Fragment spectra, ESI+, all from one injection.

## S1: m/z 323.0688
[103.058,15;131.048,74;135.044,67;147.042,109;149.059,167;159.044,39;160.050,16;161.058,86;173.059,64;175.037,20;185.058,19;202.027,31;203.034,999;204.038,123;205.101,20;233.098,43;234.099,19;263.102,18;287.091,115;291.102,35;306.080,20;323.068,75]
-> Tentatively CC(C)(Cl)C(O)COc1c2ccoc2cc2oc(=O)ccc12 (C16H15ClO5, [M+H]+). Eluted at 5.9 min.
Possible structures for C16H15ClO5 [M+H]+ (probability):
- CC(C)(Cl)C(O)COc1c2ccoc2cc2oc(=O)ccc12: 0.53
- CC(C)(Cl)C(O)COc1coc2cc3oc(=O)ccc3cc12 (in silico): 0.03
- none of these: 0.44
Peak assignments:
- 131.048 C9H7O+ (loss of C7H9ClO4)
- 135.044 C8H7O2+ (loss of C8H9ClO3)
- 149.059 C9H9O2+ (loss of C7H7ClO3)
- 173.059 C11H9O2+ (loss of C5H7ClO3)
- 203.034 C11H7O4+ (loss of C5H9ClO)
- 287.091 C16H15O5+ (loss of HCl)
- 323.068 C16H16ClO5+ (precursor)

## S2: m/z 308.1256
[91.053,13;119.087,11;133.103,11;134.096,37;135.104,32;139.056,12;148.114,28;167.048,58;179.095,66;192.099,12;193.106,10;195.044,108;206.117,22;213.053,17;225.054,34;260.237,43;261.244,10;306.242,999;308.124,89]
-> Best ion formula, uncertain: C17H19NNaO3+. A better scan would help confirm this. Some main peaks are unassigned, so the spectrum may be mixed. Eluted at 6.1 min.

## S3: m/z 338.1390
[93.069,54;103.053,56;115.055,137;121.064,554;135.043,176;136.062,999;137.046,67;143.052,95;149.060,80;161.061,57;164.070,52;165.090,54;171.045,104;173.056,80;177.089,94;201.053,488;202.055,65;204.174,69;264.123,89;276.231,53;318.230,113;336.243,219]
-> Composition C20H20NO4+; not identified further. A better scan would help confirm this. Eluted at 5.5 min.

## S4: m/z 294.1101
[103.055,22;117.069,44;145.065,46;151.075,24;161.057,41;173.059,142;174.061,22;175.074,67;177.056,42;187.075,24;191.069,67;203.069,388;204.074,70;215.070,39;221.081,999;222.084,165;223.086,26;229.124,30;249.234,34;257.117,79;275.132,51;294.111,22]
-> Best ion formula, uncertain: C16H17NNaO3+. Eluted at 5.6 min.
Peak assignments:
- 117.069 C9H9+ (loss of C7H8NNaO3)
- 145.065 C10H9O+ (loss of C6H8NNaO2)
- 161.057 C8H10NaO2+ (loss of C8H7NO)
- 173.059 C11H9O2+ (loss of C5H8NNaO)
- 191.069 C11H11O3+ (loss of C5H6NNa)
- 203.069 C12H11O3+ (loss of C4H6NNa)
- 221.081 C13H12NNaO+•
- 257.117 C16H17O3+ (loss of NNa)
- 294.111 C16H17NNaO3+ (precursor)

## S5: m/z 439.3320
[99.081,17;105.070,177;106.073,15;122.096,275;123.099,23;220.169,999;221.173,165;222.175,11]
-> Possibly a dimer of the ion at 220.169. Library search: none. Formula candidates: C28H43N2O2+ 0.68. Top candidate: [M+H]+ of C28H42N2O2. If C28H43N2O2+: fragment formulas: 220.169 C14H22NO+, 122.096 C8H12N+, 105.070 C8H9+. Eluted at 5.8 min.

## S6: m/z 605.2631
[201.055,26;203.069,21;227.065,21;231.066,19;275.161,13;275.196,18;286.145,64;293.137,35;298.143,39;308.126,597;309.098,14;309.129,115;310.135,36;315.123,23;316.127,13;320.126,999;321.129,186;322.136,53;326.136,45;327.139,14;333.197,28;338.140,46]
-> Ion C35H38N2NaO6+, likely [M+Na]+ of C35H38N2O6; structure open. Another ion of the same compound would help confirm this. Eluted at 6.2 min.
Peak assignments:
- 308.126 C17H19NNaO3+
- 320.126 C18H19NNaO3+
- 326.136 C17H21NNaO4+

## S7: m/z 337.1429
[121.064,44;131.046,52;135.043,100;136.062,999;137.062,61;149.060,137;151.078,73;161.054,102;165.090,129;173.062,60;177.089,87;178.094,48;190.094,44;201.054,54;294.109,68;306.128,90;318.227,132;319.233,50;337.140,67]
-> Best ion formula, uncertain: C21H21O4+. Another ion of the same compound would help confirm this. Some main peaks are unassigned, so the spectrum may be mixed. Eluted at 5.6 min.

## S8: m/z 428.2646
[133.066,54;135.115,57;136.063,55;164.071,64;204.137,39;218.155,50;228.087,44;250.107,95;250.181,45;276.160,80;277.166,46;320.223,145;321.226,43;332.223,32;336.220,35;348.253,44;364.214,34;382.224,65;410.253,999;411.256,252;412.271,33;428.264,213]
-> Best ion formula, uncertain: C22H38NO7+. Eluted at 5.4 min.
Peak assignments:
- 164.071 C9H10NO2+
- 228.087 C10H14NO5+
- 348.253 C21H34NO3+ (loss of CH4O4)
- 410.253 C22H36NO6+ (loss of H2O)
- 428.264 C22H38NO7+ (precursor)

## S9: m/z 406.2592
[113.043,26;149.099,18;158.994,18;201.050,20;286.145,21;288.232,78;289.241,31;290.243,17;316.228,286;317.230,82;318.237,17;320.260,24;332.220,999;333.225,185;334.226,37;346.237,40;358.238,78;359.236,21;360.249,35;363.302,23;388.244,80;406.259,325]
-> Best ion formula, uncertain: C23H36NO5+. Eluted at 6.2 min.
Peak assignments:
- 288.232 C19H30NO+ (loss of C4H6O4)
- 332.220 C20H30NO3+ (loss of C3H6O2)
- 346.237 C21H32NO3+ (loss of C2H4O2)
- 406.259 C23H36NO5+ (precursor)

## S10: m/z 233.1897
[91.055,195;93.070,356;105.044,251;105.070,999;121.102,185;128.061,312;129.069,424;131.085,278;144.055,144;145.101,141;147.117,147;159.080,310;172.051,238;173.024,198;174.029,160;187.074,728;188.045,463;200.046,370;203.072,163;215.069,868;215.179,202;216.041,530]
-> Composition C16H25O+; not identified further. Some main peaks are unassigned, so the spectrum may be mixed. Eluted at 6.3 min.

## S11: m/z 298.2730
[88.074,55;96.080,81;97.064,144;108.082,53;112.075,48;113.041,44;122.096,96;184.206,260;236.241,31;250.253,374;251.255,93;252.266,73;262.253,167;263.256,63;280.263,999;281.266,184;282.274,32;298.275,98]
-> Tentatively the lipid SPB 18:2;O2 (C18H35NO2, [M+H]+). Eluted at 6.0 min.
Peak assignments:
- 96.080 C6H10N+
- 97.064 C6H9O+
- 112.075 C6H10NO+ (loss of C12H26O)
- 122.096 C8H12N+ (loss of C10H24O2)
- 184.206 C12H26N+ (loss of C6H10O2)
- 250.253 C17H32N+ (loss of CH4O2)
- 280.263 C18H34NO+ (loss of H2O)
- 298.275 C18H36NO2+ (precursor)

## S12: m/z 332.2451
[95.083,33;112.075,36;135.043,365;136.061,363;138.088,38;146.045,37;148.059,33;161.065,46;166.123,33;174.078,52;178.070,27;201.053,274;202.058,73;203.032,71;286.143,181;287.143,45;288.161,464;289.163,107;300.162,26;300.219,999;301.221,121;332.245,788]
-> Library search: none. No formula scored well. Neutral losses: CH4O to 300.219. By mass alone: 136.061 C5H6N5+. Commonly read as 136.061 (protonated adenine), though other structures fit. Eluted at 6.0 min.

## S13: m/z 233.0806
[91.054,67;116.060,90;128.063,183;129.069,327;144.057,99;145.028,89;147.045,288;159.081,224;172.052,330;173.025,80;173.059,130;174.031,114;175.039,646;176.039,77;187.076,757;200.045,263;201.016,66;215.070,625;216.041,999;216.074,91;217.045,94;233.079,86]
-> Ion C13H13O4+, likely [M+H]+ of C13H12O4; structure open. Eluted at 5.5 min.
Peak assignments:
- 91.054 C7H7+ (loss of C6H6O4)
- 129.069 C10H9+ (loss of C3H4O4)
- 145.028 C9H5O2+ (loss of C4H8O2)
- 159.081 C11H11O+ (loss of C2H2O3)
- 172.052 C11H8O2+•
- 173.059 C11H9O2+ (loss of C2H4O2)
- 174.031 C10H6O3+•
- 175.039 C10H7O3+ (loss of C3H6O)
- 187.076 C12H11O2+ (loss of CH2O2)
- 215.070 C13H11O3+ (loss of H2O)
- 233.079 C13H13O4+ (precursor)

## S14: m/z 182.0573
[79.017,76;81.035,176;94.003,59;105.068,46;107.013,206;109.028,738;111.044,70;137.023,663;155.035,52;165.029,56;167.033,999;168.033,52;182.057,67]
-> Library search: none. No formula scored well. By mass alone: 111.044 C6H7O2+, 109.028 C6H5O2+. Eluted at 6.3 min.

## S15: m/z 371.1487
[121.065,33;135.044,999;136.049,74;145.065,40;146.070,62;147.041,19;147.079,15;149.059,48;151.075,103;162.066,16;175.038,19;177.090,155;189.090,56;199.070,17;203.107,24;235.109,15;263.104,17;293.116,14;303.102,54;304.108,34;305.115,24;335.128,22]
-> Tentatively Kusunokinin, COc1ccc(CC2COC(=O)C2Cc2ccc3c(c2)OCO3)cc1OC (C21H22O6, [M+H]+). Eluted at 6.0 min.
Possible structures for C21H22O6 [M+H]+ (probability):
- Kusunokinin, COc1ccc(CC2COC(=O)C2Cc2ccc3c(c2)OCO3)cc1OC: 0.67
- COc1ccc(CC2COC(=O)C2Cc2cccc3c2OCO3)cc1OC: 0.04
- none of these: 0.29
Peak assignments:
- 135.044 C8H7O2+
- 145.065 C10H9O+
- 149.059 C9H9O2+
- 151.075 C9H11O2+
- 177.090 C11H13O2+ (loss of C10H10O4)
- 189.090 C12H13O2+ (loss of C9H10O4)
- 303.102 C20H15O3+ (loss of CH8O3)

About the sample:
Source given for the study: food metagenome
MS platform: maXis
Preparation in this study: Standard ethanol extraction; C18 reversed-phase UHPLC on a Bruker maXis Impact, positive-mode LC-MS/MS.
Sample metadata: extract: ethanol; method: C18 RP-UHPLC, positive mode, maXis Impact
Dataset: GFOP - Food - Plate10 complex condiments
